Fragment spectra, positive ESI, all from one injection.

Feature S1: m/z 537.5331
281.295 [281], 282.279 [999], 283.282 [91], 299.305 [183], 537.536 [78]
[M+H]+ of C34H68N2O2; a weak lead is N-[2-(hexadecanoylamino)ethyl]hexadecanamide, CCCCCCCCCCCCCCCC(=O)NCCNC(=O)CCCCCCCCCCCCCCC or something close to it. Likely class: Fatty Acyls. Retention 11.5 min.
Possible structures for C34H68N2O2 [M+H]+ (probability): N-[2-(hexadecanoylamino)ethyl]hexadecanamide, CCCCCCCCCCCCCCCC(=O)NCCNC(=O)CCCCCCCCCCCCCCC: 68% | not listed: 32%
Peaks: 281.295 = C18H37N2+ | 282.279 = C18H36NO+ | 299.305 = C18H39N2O+ | 537.536 = C34H69N2O2+ precursor

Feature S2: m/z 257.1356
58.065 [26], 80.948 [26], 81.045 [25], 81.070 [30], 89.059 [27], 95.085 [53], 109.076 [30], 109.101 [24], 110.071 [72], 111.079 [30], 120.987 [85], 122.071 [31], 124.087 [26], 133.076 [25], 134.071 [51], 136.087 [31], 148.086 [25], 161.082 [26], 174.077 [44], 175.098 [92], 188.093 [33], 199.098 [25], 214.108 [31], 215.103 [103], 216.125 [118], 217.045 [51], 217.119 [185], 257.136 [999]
Fragments with one fitting formula: 161.082 C8H9N4+, 148.086 C8H10N3+, 136.087 C7H10N3+, 134.071 C7H8N3+, 133.076 C8H9N2+, 124.087 C6H10N3+, 122.071 C6H8N3+, 110.071 C5H8N3+, 109.076 C6H9N2+, 95.085 C7H11+, 89.059 C4H9O2+, 81.070 C6H9+, 81.045 C4H5N2+, 58.065 C3H8N+. Often a marker: 110.071 (histidine immonium); isomers are possible. Retention 11.7 min.

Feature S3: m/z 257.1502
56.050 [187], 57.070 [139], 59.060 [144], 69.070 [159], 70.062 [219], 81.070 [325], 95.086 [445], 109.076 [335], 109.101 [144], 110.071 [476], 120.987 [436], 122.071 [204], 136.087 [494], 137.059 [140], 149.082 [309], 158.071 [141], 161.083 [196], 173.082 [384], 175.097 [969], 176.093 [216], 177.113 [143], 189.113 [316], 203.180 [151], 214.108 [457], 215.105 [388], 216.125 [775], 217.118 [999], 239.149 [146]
Ion formula probably C13H17N6+. This ion alone may not settle the call. Retention 11.6 min.
Peaks: 56.050 = C3H6N+ | 57.070 = C4H9+ | 59.060 = C2H7N2+ | 69.070 = C5H9+ | 81.070 = C6H9+ | 95.086 = C7H11+ | 109.076 = C6H9N2+ | 109.101 = C8H13+ | 110.071 = C5H8N3+ | 122.071 = C6H8N3+ | 136.087 = C7H10N3+ | 149.082 = C7H9N4+ | 158.071 = C9H8N3+ | 161.083 = C8H9N4+ | 173.082 = C9H9N4+ | 175.097 = C9H11N4+ | 176.093 = C8H10N5+ | 189.113 = C10H13N4+ | 214.108 = C11H12N5+ | 216.125 = C11H14N5+ | 217.118 = C10H13N6+

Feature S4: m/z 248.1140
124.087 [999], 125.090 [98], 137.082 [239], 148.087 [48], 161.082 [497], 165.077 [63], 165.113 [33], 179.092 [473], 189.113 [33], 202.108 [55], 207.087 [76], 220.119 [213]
Ion formula probably C11H14N5O2+. Retention 11.8 min.
Peaks: 124.087 = C6H10N3+ | 137.082 = C6H9N4+ | 148.087 = C8H10N3+ | 161.082 = C8H9N4+ | 165.077 = C7H9N4O+ | 179.092 = C8H11N4O+ | 202.108 = C10H12N5+ | 207.087 = C9H11N4O2+ | 220.119 = C10H14N5O+

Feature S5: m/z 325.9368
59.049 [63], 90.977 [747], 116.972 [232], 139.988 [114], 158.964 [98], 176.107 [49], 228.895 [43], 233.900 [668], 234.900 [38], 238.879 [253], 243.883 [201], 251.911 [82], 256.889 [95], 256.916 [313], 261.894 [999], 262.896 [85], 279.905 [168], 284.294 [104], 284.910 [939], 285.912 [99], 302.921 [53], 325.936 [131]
Likely inorganic or metal-containing ion. Retention 11.6 min.

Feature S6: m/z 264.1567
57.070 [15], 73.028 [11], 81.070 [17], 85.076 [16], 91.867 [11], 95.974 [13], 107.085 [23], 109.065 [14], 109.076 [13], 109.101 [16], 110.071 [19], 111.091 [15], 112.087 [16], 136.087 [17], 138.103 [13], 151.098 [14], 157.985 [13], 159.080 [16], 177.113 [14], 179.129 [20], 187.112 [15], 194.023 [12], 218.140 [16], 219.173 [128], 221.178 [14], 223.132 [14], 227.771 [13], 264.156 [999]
Fragments with one fitting formula: 151.098 C7H11N4+, 112.087 C5H10N3+, 109.101 C8H13+, 109.065 C7H9O+, 107.085 C8H11+, 85.076 C4H9N2+, 81.070 C6H9+, 73.028 C3H5O2+, 57.070 C4H9+. Retention 11.5 min.

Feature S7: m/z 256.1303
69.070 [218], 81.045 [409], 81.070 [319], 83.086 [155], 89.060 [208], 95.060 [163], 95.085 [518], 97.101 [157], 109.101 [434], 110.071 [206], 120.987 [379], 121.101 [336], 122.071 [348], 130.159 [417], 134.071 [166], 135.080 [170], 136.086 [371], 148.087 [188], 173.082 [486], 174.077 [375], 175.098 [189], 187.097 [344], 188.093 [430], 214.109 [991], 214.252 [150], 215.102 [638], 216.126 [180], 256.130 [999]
Fragments with one fitting formula: 174.077 C8H8N5+, 173.082 C9H9N4+, 148.087 C8H10N3+, 136.086 C7H10N3+, 134.071 C7H8N3+, 130.159 C8H20N+, 122.071 C6H8N3+, 121.101 C9H13+, 110.071 C5H8N3+, 109.101 C8H13+, 97.101 C7H13+, 95.085 C7H11+, 95.060 C5H7N2+, 89.060 C4H9O2+, 83.086 C6H11+, 81.070 C6H9+, 81.045 C4H5N2+, 69.070 C5H9+. Often a marker: 110.071 (histidine immonium), 89.060 (polyethylene glycol unit); isomers are possible. Retention 11.5 min.

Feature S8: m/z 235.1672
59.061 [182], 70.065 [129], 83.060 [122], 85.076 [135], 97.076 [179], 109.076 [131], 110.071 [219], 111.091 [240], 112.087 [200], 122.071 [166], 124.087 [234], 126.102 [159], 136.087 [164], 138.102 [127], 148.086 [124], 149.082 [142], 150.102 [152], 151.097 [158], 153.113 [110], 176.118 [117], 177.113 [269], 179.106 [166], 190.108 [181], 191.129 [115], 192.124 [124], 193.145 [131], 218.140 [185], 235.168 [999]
Losses from the precursor: NH3 to 218.140, C2H7N to 190.108. Fragments with one fitting formula: 153.113 C7H13N4+, 151.097 C7H11N4+, 150.102 C8H12N3+, 149.082 C7H9N4+, 148.086 C8H10N3+, 138.102 C7H12N3+, 136.087 C7H10N3+, 126.102 C6H12N3+, 124.087 C6H10N3+, 122.071 C6H8N3+, 112.087 C5H10N3+, 110.071 C5H8N3+, 85.076 C4H9N2+, 70.065 C4H8N+, 59.061 C2H7N2+. Often a marker: 110.071 (histidine immonium), 70.065 (proline immonium); isomers are possible. Retention 11.5 min.

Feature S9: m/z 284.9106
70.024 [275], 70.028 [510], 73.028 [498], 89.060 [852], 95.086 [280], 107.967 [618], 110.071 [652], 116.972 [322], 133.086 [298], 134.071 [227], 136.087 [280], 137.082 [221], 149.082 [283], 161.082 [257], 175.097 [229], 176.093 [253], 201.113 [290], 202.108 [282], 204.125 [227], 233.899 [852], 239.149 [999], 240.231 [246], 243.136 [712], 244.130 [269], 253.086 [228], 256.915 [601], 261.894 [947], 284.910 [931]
Likely inorganic or metal-containing ion. This scan alone may not settle the call. Retention 11.4 min.

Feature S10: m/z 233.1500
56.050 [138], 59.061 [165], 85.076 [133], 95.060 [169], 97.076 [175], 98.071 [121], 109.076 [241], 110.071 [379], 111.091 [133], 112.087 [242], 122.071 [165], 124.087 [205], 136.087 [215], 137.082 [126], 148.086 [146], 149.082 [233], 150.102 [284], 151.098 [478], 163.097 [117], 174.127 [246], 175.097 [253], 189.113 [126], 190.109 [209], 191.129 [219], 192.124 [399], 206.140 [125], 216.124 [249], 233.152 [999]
Ion formula probably C11H17N6+. This ion alone may not settle the call. Retention 11.7 min.
Peaks: 56.050 = C3H6N+ | 59.061 = C2H7N2+ | 85.076 = C4H9N2+ | 95.060 = C5H7N2+ | 97.076 = C5H9N2+ | 98.071 = C4H8N3+ | 109.076 = C6H9N2+ | 110.071 = C5H8N3+ | 111.091 = C6H11N2+ | 112.087 = C5H10N3+ | 122.071 = C6H8N3+ | 124.087 = C6H10N3+ | 136.087 = C7H10N3+ | 137.082 = C6H9N4+ | 148.086 = C8H10N3+ | 149.082 = C7H9N4+ | 150.102 = C8H12N3+ | 151.098 = C7H11N4+ | 163.097 = C8H11N4+ | 175.097 = C9H11N4+ | 189.113 = C10H13N4+ | 190.109 = C9H12N5+ | 191.129 = C10H15N4+ | 192.124 = C9H14N5+ | 206.140 = C10H16N5+ | 216.124 = C11H14N5+ | 233.152 = C11H17N6+ precursor

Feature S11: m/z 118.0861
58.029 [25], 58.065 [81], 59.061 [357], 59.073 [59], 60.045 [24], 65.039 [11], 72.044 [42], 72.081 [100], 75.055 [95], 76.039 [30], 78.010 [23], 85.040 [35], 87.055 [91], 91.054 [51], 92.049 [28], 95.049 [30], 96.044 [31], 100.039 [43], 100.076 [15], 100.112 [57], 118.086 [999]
The ion is C5H12NO2+. Retention 11.7 min.

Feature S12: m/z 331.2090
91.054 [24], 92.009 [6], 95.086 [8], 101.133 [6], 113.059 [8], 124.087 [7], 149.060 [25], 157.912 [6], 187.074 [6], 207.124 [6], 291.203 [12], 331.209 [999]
Fragments with one fitting formula: 124.087 C6H10N3+, 113.059 C6H9O2+, 101.133 C7H17+, 95.086 C7H11+, 91.054 C7H7+. Often a marker: 91.054 (benzyl or tropylium); isomers are possible. Retention 11.6 min.

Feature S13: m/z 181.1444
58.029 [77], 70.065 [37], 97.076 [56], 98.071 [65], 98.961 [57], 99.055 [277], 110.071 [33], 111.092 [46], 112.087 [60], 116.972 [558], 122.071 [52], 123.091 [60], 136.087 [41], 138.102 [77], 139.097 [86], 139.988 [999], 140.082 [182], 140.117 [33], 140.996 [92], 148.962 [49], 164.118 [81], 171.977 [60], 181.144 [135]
Ion formula probably C9H17N4+. This spectrum alone may not be enough to confirm it. Much of the strong signal is not assigned to this ion. Retention 11.6 min.

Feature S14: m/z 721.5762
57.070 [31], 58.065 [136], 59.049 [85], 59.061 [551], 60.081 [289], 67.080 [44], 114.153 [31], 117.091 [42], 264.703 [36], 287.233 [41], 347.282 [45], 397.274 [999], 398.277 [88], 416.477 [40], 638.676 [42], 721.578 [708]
Fragments with one fitting formula: 60.081 C3H10N+, 59.061 C2H7N2+, 59.049 C3H7O+, 58.065 C3H8N+. Retention 11.5 min.

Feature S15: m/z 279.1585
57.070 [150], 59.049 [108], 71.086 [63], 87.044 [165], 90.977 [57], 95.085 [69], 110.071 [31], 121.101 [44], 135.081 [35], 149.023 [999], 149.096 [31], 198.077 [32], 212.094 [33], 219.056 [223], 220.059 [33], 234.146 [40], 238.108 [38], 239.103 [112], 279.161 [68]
C16H23O4+; most likely C16H22O4 as [M+H]+. No structure assigned. Retention 11.7 min.
Possible structures for C16H22O4 [M+H]+ (probability): Dibutyl phthalate, CCCCOC(=O)c1ccccc1C(=O)OCCCC: 20% | MEHP, CCCCC(CC)COC(=O)c1ccccc1C(=O)O: 11% | Diisobutyl phthalate, CC(C)COC(=O)c1ccccc1C(=O)OCC(C)C: 10% | Octyl hydrogen phthalate, CCCCCCCCOC(=O)c1ccccc1C(=O)O: 4% | not listed: 55%
Peaks: 57.070 = C4H9+ | 59.049 = C3H7O+ | 71.086 = C5H11+ | 87.044 = C4H7O2+ | 95.085 = C7H11+ | 121.101 = C9H13+ | 149.023 = C8H5O3+ | 279.161 = C16H23O4+ precursor

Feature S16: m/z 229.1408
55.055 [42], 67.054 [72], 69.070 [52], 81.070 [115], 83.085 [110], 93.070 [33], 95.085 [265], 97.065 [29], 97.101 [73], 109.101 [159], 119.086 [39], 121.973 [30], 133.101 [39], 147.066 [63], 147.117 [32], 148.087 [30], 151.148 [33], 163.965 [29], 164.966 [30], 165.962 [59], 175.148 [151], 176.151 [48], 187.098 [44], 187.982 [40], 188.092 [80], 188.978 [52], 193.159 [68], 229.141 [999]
Fragments with one fitting formula: 148.087 C8H10N3+. Retention 11.5 min.

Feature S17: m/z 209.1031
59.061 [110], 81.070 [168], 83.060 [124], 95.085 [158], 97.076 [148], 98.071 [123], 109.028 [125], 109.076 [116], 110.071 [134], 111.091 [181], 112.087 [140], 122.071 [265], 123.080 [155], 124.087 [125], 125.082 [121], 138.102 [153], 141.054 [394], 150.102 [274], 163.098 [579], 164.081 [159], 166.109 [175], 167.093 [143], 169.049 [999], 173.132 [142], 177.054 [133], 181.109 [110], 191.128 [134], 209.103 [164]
Ion formula probably C9H13N4O2+. This scan alone may not settle the call. Retention 11.6 min.
Peaks: 59.061 = C2H7N2+ | 81.070 = C6H9+ | 83.060 = C4H7N2+ | 95.085 = C7H11+ | 97.076 = C5H9N2+ | 98.071 = C4H8N3+ | 109.028 = C6H5O2+ | 109.076 = C6H9N2+ | 110.071 = C5H8N3+ | 111.091 = C6H11N2+ | 112.087 = C5H10N3+ | 122.071 = C6H8N3+ | 124.087 = C6H10N3+ | 125.082 = C5H9N4+ | 138.102 = C7H12N3+ | 150.102 = C8H12N3+ | 163.098 = C8H11N4+ | 164.081 = C8H10N3O+ | 167.093 = C7H11N4O+ | 181.109 = C8H13N4O+ | 209.103 = C9H13N4O2+ precursor

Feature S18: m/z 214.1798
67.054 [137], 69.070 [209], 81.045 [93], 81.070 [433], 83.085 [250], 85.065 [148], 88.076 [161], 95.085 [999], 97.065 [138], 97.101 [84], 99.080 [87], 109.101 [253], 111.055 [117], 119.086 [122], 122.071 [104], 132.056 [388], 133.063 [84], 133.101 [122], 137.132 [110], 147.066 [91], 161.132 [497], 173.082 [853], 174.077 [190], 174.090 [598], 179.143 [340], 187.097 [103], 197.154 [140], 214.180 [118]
C12H24NO2+; most likely C12H20O2 as [M+NH4]+. No structure assigned. Retention 11.7 min.
Peaks: 67.054 = C5H7+ | 69.070 = C5H9+ | 81.070 = C6H9+ | 83.085 = C6H11+ | 85.065 = C5H9O+ | 95.085 = C7H11+ | 97.065 = C6H9O+ | 97.101 = C7H13+ | 99.080 = C6H11O+ | 109.101 = C8H13+ | 119.086 = C9H11+ | 133.101 = C10H13+ | 137.132 = C10H17+ | 161.132 = C12H17+ | 179.143 = C12H19O+ | 197.154 = C12H21O2+ | 214.180 = C12H24NO2+ precursor

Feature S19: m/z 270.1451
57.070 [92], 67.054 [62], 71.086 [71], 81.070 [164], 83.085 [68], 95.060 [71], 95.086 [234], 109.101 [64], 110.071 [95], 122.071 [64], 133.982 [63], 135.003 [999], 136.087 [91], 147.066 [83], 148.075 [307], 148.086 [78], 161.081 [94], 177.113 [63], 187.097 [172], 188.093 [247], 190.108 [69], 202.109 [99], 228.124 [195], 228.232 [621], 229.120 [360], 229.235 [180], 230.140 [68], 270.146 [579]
Fragments with one fitting formula: 148.086 C8H10N3+, 147.066 C7H7N4+, 136.087 C7H10N3+, 122.071 C6H8N3+, 110.071 C5H8N3+, 109.101 C8H13+, 95.086 C7H11+, 95.060 C5H7N2+, 83.085 C6H11+, 81.070 C6H9+, 71.086 C5H11+, 67.054 C5H7+, 57.070 C4H9+. Retention 11.5 min.

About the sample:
Source given for the study: built environment
Instrument: Q Exactive
Study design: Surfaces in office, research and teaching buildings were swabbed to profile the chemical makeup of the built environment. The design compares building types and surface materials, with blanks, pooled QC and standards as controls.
Extract: 50% ethanol
Method: C18 positive ESI Q Exactive Plus
Material: linoleum surface swab
Surface location: floor_Lab
Setting: research building
Project: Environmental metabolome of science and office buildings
